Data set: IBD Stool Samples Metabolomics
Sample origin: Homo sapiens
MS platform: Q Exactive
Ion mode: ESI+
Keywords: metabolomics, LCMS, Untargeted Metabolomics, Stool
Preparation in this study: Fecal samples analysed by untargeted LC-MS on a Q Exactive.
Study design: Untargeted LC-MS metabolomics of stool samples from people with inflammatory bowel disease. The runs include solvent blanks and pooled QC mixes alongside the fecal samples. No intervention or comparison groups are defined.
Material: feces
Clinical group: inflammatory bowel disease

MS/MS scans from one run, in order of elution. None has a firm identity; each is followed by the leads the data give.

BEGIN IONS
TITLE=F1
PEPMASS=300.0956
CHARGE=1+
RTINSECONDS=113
300.096 100 C13H15N3NaO4+ precursor
116.071 65 C5H10NO2+
89.060 48 C4H9O2+
133.086 30
86.097 26 C5H12N+
157.134 19
283.176 19
70.066 17 C4H8N+
84.081 15 C5H10N+
117.074 7
72.081 7 C4H10N+
57.070 6 C4H9+
147.100 6
208.077 5
END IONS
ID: Ion formula probably C13H15N3NaO4+. This ion alone may not settle the call.

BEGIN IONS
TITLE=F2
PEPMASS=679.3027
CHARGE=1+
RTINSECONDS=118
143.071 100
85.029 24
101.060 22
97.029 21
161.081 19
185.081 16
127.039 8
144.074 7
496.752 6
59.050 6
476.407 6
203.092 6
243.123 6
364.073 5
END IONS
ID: Low-mass fragments fit 161.081 C7H13O4+, 143.071 C7H11O3+, 127.039 C6H7O3+, 101.060 C5H9O2+, 97.029 C5H5O2+, 85.029 C4H5O2+, 59.050 C3H7O+. Formula candidates: C40H43N2O8+ 0.18. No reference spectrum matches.

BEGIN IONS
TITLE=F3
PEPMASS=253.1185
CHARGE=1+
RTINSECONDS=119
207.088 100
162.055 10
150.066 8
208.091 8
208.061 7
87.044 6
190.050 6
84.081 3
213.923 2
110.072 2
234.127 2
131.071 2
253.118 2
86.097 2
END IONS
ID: Ion formula C12H17N2O4+; adduct and structure open. This scan alone may not settle the call.

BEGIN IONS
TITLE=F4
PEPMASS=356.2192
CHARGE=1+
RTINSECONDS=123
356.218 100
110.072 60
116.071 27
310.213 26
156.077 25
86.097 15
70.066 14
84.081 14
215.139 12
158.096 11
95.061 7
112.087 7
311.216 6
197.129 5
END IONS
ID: Low-mass fragments fit 158.096 C11H12N+, 156.077 C6H10N3O2+, 116.071 C5H10NO2+, 112.087 C5H10N3+, 110.072 C5H8N3+, 95.061 C5H7N2+, 86.097 C5H12N+, 84.081 C5H10N+, 70.066 C4H8N+. Formula candidates: C17H30N3O5+ 0.36. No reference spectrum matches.

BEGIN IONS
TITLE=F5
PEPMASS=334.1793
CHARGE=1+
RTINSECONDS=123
86.097 100 C5H12N+
116.071 100 C5H10NO2+
157.134 91 C8H17N2O+
120.081 40 C8H10N+
84.081 30 C5H10N+
255.099 28
70.065 28 C4H8N+
185.129 23 C9H17N2O2+
72.081 21 C4H10N+
191.118 17 C11H15N2O+
187.108 16 C8H15N2O3+
150.059 15 C5H12NO2S+
129.103 14 C6H13N2O+
110.071 13 C5H8N3+
END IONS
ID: C14H28N3O4S+; most likely C14H27N3O4S as [M+H]+. No structure assigned. This scan alone may not settle the call.
Possible structures for C14H27N3O4S [M+H]+ (probability): 0.26 Ala-Ile-Met, CCC(C)C(NC(=O)C(C)N)C(=O)NC(CCSC)C(=O)O | 0.07 Ala-Leu-Met, CSCCC(NC(=O)C(CC(C)C)NC(=O)C(C)N)C(=O)O | 0.67 something else

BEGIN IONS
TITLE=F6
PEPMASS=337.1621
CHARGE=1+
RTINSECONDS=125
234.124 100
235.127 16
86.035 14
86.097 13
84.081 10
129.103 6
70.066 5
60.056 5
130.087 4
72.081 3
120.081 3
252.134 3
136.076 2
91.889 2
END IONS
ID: Likely metal adduct ion.

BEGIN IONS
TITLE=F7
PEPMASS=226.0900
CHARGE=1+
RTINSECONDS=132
107.049 100 C7H7O+
100.112 54
149.060 46 C9H9O2+
209.165 14
90.977 12
211.072 11
167.107 10 C10H15O2+
131.050 8 C9H7O+
149.096 7 C10H13O+
183.077 7
191.071 6
182.118 6 C10H16NO2+
108.053 6
112.040 6 C5H6NO2+
END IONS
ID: Ion formula probably C11H16NO2S+.

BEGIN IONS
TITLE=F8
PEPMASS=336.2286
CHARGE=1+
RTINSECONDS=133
336.228 100 C18H30N3O3+ precursor
84.081 42 C5H10N+
130.087 41 C6H12NO2+
70.065 23 C4H8N+
192.102 18 C11H14NO2+
86.097 18 C5H12N+
137.108 14 C8H13N2+
120.081 9 C8H10N+
146.097 8 C10H12N+
112.087 7 C5H10N3+
200.129 6 C10H18NO3+
72.081 6 C4H10N+
85.065 5 C5H9O+
154.123 4 C9H16NO+
END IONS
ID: C18H30N3O3+; most likely C18H29N3O3 as [M+H]+. No structure assigned. This scan alone may not settle the call.
Possible structures for C18H29N3O3 [M+H]+ (probability): 0.16 CC(=O)NCCCCNCCCNC(=O)CCc1ccc(O)cc1 (in silico) | 0.84 something else

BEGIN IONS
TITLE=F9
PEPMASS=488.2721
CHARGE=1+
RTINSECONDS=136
86.097 100 C5H12N+
200.140 55 C9H18N3O2+
228.135 23 C10H18N3O3+
70.066 16 C4H8N+
261.145 15 C11H21N2O5+
129.102 13 C6H13N2O+
84.081 13 C5H10N+
72.081 12 C4H10N+
245.186 10 C12H25N2O3+
183.113 7 C9H15N2O2+
155.118 7 C8H15N2O+
341.218 7
141.102 6 C7H13N2O+
187.108 5 C8H15N2O3+
END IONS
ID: C21H38N5O8+; most likely C21H37N5O8 as [M+H]+. No structure assigned. This scan alone may not settle the call.

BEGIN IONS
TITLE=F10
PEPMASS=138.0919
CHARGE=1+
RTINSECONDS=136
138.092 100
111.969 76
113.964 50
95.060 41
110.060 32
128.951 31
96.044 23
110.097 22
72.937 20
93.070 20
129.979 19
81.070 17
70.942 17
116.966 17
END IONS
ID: Mass differences fit CO to 110.097, C2H4 to 110.060, C3H6 to 96.044, CH3NO to 93.070. Low-mass fragments fit 110.097 C7H12N+, 110.060 C6H8NO+, 96.044 C5H6NO+, 95.060 C5H7N2+, 93.070 C7H9+, 81.070 C6H9+. No formula scored well. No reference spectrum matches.

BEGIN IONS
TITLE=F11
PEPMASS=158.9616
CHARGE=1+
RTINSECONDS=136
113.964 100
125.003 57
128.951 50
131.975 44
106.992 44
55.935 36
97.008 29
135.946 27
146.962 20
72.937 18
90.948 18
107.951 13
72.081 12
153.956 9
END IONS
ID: Likely inorganic or metal-containing ion.

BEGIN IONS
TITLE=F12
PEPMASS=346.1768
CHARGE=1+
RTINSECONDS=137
301.119 100 C16H17N2O4+
180.102 65 C10H14NO2+
86.097 42 C5H12N+
259.108 37 C14H15N2O3+
84.081 31 C5H10N+
70.065 25 C4H8N+
72.081 22 C4H10N+
120.081 21 C8H10N+
302.122 15
129.103 12 C6H13N2O+
130.066 11 C9H8N+
116.071 11 C5H10NO2+
177.061 10
327.108 9
END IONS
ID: Ion formula probably C18H24N3O4+.

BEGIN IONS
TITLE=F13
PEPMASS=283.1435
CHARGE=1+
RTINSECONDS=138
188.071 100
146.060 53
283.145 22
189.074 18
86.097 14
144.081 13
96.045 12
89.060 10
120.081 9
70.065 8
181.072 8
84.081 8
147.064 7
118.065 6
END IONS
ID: Low-mass fragments fit 144.081 C10H10N+, 120.081 C8H10N+, 118.065 C8H8N+, 96.045 C5H6NO+, 89.060 C4H9O2+, 86.097 C5H12N+, 84.081 C5H10N+, 70.065 C4H8N+. Formula candidates: C17H19N2O2+ 0.12. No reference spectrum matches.

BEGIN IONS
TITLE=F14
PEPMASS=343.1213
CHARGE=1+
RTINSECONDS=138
325.110 100 C19H18ClN2O+
296.084 80 C18H15ClNO+
273.115 79 C16H18ClN2+
343.121 46 C19H20ClN2O2+ precursor
86.097 31 C5H12N+
308.084 25 C19H15ClNO+
84.081 25 C5H10N+
82.065 24 C5H8N+
326.114 23
291.125 22 C19H17NO2+•
89.060 20
327.108 17
133.087 16
274.119 16
END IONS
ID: C19H20ClN2O2+; most likely C19H19ClN2O2 as [M+H]+. No structure assigned. Class: Benzazepines.

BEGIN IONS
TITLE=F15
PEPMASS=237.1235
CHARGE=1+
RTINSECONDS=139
120.081 100 C8H10N+
180.102 53 C10H14NO2+
177.103 32 C10H13N2O+
175.123 24 C11H15N2+
225.087 24
211.144 23
179.071 22 C10H11O3+
84.081 15 C5H10N+
86.097 13 C5H12N+
148.113 12 C10H14N+
134.097 9 C9H12N+
213.923 8
87.044 8 C4H7O2+
90.977 7
END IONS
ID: Likely methyl (2S)-2-[(2-aminoacetyl)amino]-3-phenylpropanoate, COC(=O)C(Cc1ccccc1)NC(=O)CN or a close isomer (C12H16N2O3, [M+H]+).
Possible structures for C12H16N2O3 [M+H]+ (probability): 0.74 methyl (2S)-2-[(2-aminoacetyl)amino]-3-phenylpropanoate, COC(=O)C(Cc1ccccc1)NC(=O)CN | 0.26 something else
